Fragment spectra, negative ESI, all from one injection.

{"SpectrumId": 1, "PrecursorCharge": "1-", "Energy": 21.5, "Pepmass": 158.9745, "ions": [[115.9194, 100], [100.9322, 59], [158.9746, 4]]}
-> Reads as inorganic or metal-containing ion. Estimated probability 0.80. RT 25.3 min.

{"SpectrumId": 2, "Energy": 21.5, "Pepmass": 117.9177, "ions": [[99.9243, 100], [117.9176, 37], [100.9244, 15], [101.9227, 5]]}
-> Reads as inorganic or metal-containing ion. This scan alone may not settle the call. Estimated probability 0.78. The spectrum may be mixed. RT 25.3 min.

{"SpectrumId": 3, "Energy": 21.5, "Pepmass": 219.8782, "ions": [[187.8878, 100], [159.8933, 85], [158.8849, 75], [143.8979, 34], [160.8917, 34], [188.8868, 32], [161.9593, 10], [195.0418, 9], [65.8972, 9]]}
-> Reads as inorganic or metal-containing ion. Estimated probability 0.80. RT 25.3 min.

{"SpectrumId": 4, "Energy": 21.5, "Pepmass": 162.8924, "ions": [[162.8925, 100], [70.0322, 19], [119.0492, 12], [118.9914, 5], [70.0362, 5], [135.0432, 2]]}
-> Reads as inorganic or metal-containing ion. This scan alone may not settle the call. Estimated probability 0.78. The spectrum may be mixed. RT 25.3 min.

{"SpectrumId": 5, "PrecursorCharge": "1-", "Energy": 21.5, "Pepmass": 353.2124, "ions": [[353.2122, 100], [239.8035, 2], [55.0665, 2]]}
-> Best ion formula, uncertain: C23H29O3-. This scan alone may not settle the call. RT 25.3 min.

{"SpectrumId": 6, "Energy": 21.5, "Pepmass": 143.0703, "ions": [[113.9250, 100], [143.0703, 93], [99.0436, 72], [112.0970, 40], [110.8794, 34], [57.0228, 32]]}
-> Reads as inorganic or metal-containing ion. This scan alone may not settle the call. Estimated probability 0.78. The spectrum may be mixed. RT 25.2 min.

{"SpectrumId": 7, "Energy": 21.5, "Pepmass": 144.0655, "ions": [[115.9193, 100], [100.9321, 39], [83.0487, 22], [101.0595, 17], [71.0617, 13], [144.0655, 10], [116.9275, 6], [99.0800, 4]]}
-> Reads as inorganic or metal-containing ion. Estimated probability 0.80. RT 25.2 min.

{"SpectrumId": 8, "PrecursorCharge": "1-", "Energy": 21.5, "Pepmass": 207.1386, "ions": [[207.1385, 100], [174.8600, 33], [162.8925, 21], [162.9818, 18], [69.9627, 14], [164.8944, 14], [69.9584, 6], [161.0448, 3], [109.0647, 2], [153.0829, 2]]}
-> Composition C13H19O2-; not identified further. May be an in-source fragment. The spectrum may be mixed. RT 25.3 min.

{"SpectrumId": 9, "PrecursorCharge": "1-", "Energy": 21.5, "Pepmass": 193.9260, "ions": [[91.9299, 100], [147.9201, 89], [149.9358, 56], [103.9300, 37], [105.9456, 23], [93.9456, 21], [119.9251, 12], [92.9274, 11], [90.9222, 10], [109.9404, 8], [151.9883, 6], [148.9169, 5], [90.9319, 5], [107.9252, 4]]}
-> Reads as inorganic or metal-containing ion. Estimated probability 0.80. RT 25.2 min.

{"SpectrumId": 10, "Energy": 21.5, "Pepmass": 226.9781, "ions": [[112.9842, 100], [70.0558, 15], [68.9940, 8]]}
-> Reads as inorganic or metal-containing ion. This scan alone may not settle the call. Estimated probability 0.78. RT 25.3 min.

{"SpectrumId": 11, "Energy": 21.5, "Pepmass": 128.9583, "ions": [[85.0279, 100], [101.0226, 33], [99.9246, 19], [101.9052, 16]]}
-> Reads as inorganic or metal-containing ion. This scan alone may not settle the call. Estimated probability 0.78. The spectrum may be mixed. RT 25.3 min.

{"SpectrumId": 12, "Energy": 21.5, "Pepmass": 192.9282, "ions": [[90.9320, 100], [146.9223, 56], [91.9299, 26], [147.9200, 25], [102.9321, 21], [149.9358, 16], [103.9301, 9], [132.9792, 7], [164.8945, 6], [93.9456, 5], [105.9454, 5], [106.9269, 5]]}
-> Reads as inorganic or metal-containing ion. Estimated probability 0.80. RT 25.2 min.

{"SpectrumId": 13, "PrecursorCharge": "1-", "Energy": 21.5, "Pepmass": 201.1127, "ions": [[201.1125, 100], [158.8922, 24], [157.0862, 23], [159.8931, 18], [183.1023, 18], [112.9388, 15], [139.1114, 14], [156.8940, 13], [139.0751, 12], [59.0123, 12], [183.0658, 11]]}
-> Composition C10H17O4-; not identified further. The spectrum may be mixed. RT 25.2 min.

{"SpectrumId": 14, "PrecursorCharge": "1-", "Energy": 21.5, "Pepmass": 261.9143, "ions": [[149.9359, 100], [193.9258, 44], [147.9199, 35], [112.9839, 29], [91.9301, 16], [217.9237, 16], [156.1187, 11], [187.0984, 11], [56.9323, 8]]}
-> Reads as inorganic or metal-containing ion. Estimated probability 0.80. RT 25.2 min.

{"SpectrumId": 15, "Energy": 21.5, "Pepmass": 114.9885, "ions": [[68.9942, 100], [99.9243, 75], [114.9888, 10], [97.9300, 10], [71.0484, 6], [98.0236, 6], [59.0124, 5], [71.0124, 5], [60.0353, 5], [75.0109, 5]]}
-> Reads as inorganic or metal-containing ion. This scan alone may not settle the call. Estimated probability 0.78. The spectrum may be mixed. RT 25.2 min.

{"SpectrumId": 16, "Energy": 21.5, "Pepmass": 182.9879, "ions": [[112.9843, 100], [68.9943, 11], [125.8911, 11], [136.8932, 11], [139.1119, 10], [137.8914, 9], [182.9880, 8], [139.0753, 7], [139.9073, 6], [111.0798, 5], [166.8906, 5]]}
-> Reads as inorganic or metal-containing ion. This scan alone may not settle the call. Estimated probability 0.78. The spectrum may be mixed. RT 25.3 min.

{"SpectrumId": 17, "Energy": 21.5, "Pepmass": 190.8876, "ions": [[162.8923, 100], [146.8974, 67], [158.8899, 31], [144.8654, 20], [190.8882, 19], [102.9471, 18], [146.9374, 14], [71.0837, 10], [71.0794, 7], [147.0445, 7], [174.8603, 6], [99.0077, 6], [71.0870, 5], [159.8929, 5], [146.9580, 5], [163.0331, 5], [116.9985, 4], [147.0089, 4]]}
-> Reads as inorganic or metal-containing ion. Estimated probability 0.80. The spectrum may be mixed. RT 25.3 min.

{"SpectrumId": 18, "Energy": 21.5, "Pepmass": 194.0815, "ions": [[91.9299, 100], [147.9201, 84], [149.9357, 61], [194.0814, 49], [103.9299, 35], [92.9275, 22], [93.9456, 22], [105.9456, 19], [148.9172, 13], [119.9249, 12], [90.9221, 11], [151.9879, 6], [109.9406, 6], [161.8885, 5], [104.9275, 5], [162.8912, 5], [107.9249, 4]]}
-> Reads as inorganic or metal-containing ion. Estimated probability 0.80. The spectrum may be mixed. RT 25.3 min.

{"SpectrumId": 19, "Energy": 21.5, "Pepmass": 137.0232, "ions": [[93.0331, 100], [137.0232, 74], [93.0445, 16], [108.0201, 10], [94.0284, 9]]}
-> Reads as inorganic or metal-containing ion. This scan alone may not settle the call. Estimated probability 0.78. RT 25.2 min.

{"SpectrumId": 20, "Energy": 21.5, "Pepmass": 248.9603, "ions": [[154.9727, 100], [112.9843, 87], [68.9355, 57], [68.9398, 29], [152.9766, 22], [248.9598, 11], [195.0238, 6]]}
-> Reads as inorganic or metal-containing ion. Estimated probability 0.80. RT 25.3 min.

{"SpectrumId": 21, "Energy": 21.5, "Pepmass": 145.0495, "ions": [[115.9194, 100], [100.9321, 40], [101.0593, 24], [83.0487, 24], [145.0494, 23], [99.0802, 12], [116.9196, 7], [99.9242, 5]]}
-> Reads as inorganic or metal-containing ion. This scan alone may not settle the call. Estimated probability 0.78. The spectrum may be mixed. RT 25.2 min.

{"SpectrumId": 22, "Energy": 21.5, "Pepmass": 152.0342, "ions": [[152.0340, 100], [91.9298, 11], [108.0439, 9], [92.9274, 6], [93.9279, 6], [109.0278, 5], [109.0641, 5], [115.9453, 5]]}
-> Reads as inorganic or metal-containing ion. This scan alone may not settle the call. Estimated probability 0.78. RT 25.2 min.

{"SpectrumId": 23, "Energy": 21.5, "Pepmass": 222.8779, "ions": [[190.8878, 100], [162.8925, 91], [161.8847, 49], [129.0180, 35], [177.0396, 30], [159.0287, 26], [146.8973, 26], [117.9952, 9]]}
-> Reads as inorganic or metal-containing ion. Estimated probability 0.80. The spectrum may be mixed. RT 25.2 min.

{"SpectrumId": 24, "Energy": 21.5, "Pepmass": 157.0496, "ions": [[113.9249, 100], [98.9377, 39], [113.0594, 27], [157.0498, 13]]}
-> Reads as inorganic or metal-containing ion. Estimated probability 0.80. The spectrum may be mixed. RT 25.2 min.

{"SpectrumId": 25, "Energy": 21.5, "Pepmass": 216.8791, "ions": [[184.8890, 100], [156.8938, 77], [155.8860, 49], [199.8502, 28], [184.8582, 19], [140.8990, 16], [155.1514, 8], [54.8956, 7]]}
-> Reads as inorganic or metal-containing ion. Estimated probability 0.80. The spectrum may be mixed. RT 25.3 min.

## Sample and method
Organism: Solanum lycopersicum
Acquired on: Thermo Q Exactive Plus Orbitrap
Treatment: control (no waterlogging)
Method: C30 reversed phase, negative mode
Material: roots
Extract: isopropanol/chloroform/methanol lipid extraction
Strain: Moneymaker
Study: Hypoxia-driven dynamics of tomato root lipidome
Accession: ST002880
